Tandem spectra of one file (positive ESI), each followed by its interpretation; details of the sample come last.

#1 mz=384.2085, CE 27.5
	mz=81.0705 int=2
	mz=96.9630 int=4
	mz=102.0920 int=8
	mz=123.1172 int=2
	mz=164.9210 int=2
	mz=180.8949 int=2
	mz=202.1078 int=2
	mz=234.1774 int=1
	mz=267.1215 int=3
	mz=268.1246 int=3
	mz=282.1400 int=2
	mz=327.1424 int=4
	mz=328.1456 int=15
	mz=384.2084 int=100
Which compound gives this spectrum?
Composition C18H32NaO7+; not identified further. What was isolated is the M+1 isotope of that ion. Eluted at 2.3 min.

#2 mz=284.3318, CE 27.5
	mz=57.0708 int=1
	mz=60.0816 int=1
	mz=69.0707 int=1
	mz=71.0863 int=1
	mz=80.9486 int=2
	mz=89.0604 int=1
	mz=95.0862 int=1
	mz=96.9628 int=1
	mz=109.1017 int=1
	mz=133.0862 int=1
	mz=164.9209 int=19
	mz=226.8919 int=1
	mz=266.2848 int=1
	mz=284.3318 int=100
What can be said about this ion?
Best ion formula, uncertain: C19H42N+. The call may need more than this one scan. Eluted at 2.3 min.

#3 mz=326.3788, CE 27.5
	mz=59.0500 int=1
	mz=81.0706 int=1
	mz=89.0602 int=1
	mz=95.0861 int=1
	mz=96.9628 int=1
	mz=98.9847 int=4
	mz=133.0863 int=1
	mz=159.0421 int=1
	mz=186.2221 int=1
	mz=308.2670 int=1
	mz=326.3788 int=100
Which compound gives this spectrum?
Best ion formula, uncertain: C22H48N+. Eluted at 2.3 min.

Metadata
Source: Homo sapiens
MS platform: Thermo Q Exactive Orbitrap
Preparation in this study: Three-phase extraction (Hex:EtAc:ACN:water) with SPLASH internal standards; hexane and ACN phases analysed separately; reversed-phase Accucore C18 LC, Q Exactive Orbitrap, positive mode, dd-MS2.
Material: adipose tissue
Extract: acetonitrile phase (polar lipids)
Clinical group: healthy
Run details: chromatography: Reversed phase; Thermo Accucore C18 (150 x 2.1mm,2.6um); extraction phase: ACN
Study: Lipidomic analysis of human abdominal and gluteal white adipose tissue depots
